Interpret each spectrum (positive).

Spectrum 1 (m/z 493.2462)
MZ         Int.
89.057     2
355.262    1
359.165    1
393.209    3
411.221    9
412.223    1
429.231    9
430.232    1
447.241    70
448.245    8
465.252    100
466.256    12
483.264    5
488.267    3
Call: Ranked ion formulas (unconfirmed): C24H37N4O5S+, score 0.10. Losses from the precursor: CO to 465.252, CH2O2 to 447.241. Retention time: 4.9 min.

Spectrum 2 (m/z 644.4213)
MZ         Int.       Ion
73.029     3
79.054     3
81.070     3
87.044     4
89.060     27         C4H9O2+
99.044     6          C5H7O2+
107.086    3
133.086    16
133.101    3
169.122    100        C10H17O2+
170.126    5
177.112    4
213.148    12         C12H21O3+
225.185    3
Call: Likely formula C30H58O13 ([M+NH4]+, ion C30H62NO13+). (p = 0.87). Retention time: 4.9 min.

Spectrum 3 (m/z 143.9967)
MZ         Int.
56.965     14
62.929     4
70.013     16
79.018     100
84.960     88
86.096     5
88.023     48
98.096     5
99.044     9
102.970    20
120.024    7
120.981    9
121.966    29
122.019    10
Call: Small ions: 79.018 C5H3O+. Retention time: 4.9 min.

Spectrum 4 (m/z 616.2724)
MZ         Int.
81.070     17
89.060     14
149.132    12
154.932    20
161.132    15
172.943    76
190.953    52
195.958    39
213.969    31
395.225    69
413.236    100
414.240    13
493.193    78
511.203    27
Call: Small ions: 161.132 C12H17+, 149.132 C11H17+, 89.060 C4H9O2+, 81.070 C6H9+. Retention time: 4.9 min.

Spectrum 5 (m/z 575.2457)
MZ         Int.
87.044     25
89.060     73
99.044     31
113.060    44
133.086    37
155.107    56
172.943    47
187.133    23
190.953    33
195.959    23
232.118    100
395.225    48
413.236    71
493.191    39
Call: Small ions: 155.107 C9H15O2+, 113.060 C6H9O2+, 99.044 C5H7O2+, 89.060 C4H9O2+, 87.044 C4H7O2+. Retention time: 4.9 min.

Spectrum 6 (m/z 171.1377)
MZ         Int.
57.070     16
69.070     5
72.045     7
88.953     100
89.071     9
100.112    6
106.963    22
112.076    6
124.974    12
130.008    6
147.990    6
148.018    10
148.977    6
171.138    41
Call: The ion is C10H19O2+. A better scan would help confirm this. Much of the strong signal is not assigned to this ion. Retention time: 4.9 min.

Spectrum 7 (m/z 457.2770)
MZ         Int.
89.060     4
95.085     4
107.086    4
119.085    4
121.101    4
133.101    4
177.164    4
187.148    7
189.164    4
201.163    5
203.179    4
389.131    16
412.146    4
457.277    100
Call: Small ions: 121.101 C9H13+, 119.085 C9H11+, 107.086 C8H11+, 95.085 C7H11+, 89.060 C4H9O2+. Retention time: 4.9 min.

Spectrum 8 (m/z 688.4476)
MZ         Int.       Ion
73.029     14         C3H5O2+
81.070     10         C6H9+
87.044     21         C4H7O2+
89.060     100        C4H9O2+
103.039    11         C4H7O3+
107.085    9          C8H11+
109.101    9          C8H13+
133.086    47
133.101    10
169.122    93         C10H17O2+
170.125    6
177.112    10         C8H17O4+
213.148    45         C12H21O3+
225.185    46         C14H25O2+
Call: Best ion formula, uncertain: C32H66NO14+. (p = 0.72). Retention time: 5.0 min.

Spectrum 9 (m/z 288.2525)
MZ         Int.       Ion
69.070     8          C5H9+
81.070     11         C6H9+
87.044     92         C4H7O2+
88.076     11         C4H10NO+
90.977     100
95.085     12         C7H11+
102.091    10         C5H12NO+
107.086    8          C8H11+
109.101    7          C8H13+
202.216    6          C12H28NO+ (C4H6O2 lost)
220.935    26
228.232    71         C14H30NO+ (C2H4O2 lost)
229.235    6
288.253    93         C16H34NO3+ (precursor)
Call: Likely formula C16H33NO3 ([M+H]+, ion C16H34NO3+). (p = 0.89). Retention time: 5.0 min.
Possible structures for C16H33NO3 [M+H]+ (probability): CCCCCCCCCCN(CCO)CCOC(C)=O (in silico), p=20%; something else, p=80%

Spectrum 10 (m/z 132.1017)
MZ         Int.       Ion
56.965     10
60.045     7          C2H6NO+ (C4H8O lost)
69.070     5          C5H9+ (CH5NO2 lost)
79.018     10
86.096     100        C5H12N+ (CH2O2 lost)
87.100     3
88.004     9
88.023     40
89.002     4
97.009     5
97.028     10
98.007     3
99.003     4
122.019    8
Call: [M+H]+ of C6H13NO2; a weak lead is Leucine, CC(C)CC(N)C(=O)O or something close to it. Likely class: Carboxylic acids and derivatives. (p = 0.50). Retention time: 5.0 min.
Possible structures for C6H13NO2 [M+H]+ (probability): Leucine, CC(C)CC(N)C(=O)O, p=50%; Isoleucine, CCC(C)C(N)C(=O)O, p=8%; Norleucine, CCCCC(N)C(=O)O, p=3%; something else, p=39%

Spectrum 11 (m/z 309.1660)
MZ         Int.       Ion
59.049     10         C3H7O+
72.081     16
81.070     16         C6H9+
93.070     12         C7H9+
95.085     16         C7H11+
146.107    10
167.143    37         C11H19O+
171.138    17         C10H19O2+
223.216    23
249.146    63         C13H22NaO3+ (C2H4O2 lost)
268.921    16
286.931    60
290.210    18
309.166    100        C15H26NaO5+ (precursor)
Call: Best ion formula, uncertain: C15H26NaO5+. (p = 0.72). Retention time: 5.0 min.

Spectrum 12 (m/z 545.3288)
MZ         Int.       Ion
73.028     9          C3H5O2+
81.070     8          C6H9+
87.044     14         C4H7O2+
89.060     48         C4H9O2+
93.070     8          C7H9+
95.085     5          C7H11+
105.070    4          C8H9+
133.086    18
142.938    10
145.101    5          C11H13+
171.138    9          C10H19O2+
177.113    4          C8H17O4+
245.153    10         C16H21O2+
545.332    100        C26H50NaO10+ (precursor)
Call: Likely formula C26H50O10 ([M+Na]+, ion C26H50NaO10+). Another ion of the same compound would help confirm this. (p = 0.90). Retention time: 5.0 min.

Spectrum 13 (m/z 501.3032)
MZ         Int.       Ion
70.065     4          C4H8N+
81.070     2          C6H9+
87.044     4          C4H7O2+
89.060     7          C4H9O2+
112.087    2          C5H10N3+
121.101    2          C9H13+
133.086    4
142.938    10
270.243    1          C16H32NO2+
279.156    3
287.147    2
337.162    2          C16H23N3O5+•
415.148    3
501.303    100        C22H41N6O7+ (precursor)
Call: Best ion formula, uncertain: C22H41N6O7+. This spectrum alone may not be enough to confirm it. (p = 0.61). Retention time: 5.0 min.

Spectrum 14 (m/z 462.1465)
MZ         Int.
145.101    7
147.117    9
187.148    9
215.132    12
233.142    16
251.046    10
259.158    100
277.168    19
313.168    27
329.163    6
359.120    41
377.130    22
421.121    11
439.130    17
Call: Small ions: 147.117 C11H15+, 145.101 C11H13+. Retention time: 5.0 min.

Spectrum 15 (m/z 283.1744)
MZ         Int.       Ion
57.070     10         C4H9+
69.070     9          C5H9+
71.086     7          C5H11+
81.070     10         C6H9+
83.086     7          C6H11+
89.060     100        C4H9O2+ (piece *CCOCCO)
93.070     5          C7H9+
95.085     10         C7H11+
97.101     6          C7H13+
107.085    6          C8H11+
109.101    6          C8H13+
121.101    6          C9H13+
133.086    40
177.112    6          C8H17O4+ (piece *CCOCCOCCOCCO)
Call: Likely Hexaethylene glycol, OCCOCCOCCOCCOCCOCCO (C12H26O7, [M+H]+). Likely class: Organooxygen compounds. (p = 0.70). Retention time: 5.0 min.
Possible structures for C12H26O7 [M+H]+ (probability): Hexaethylene glycol, OCCOCCOCCOCCOCCOCCO, p=70%; something else, p=30%

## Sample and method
Species: Homo sapiens
Instrument: Q Exactive
Study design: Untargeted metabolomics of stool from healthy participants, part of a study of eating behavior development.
Clinical group: healthy
Method: C18 RP-UHPLC, Q Exactive, positive mode
Extract: ethanol-water (9:1)
Material: stool
Project: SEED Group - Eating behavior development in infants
Tags: Metabolomics
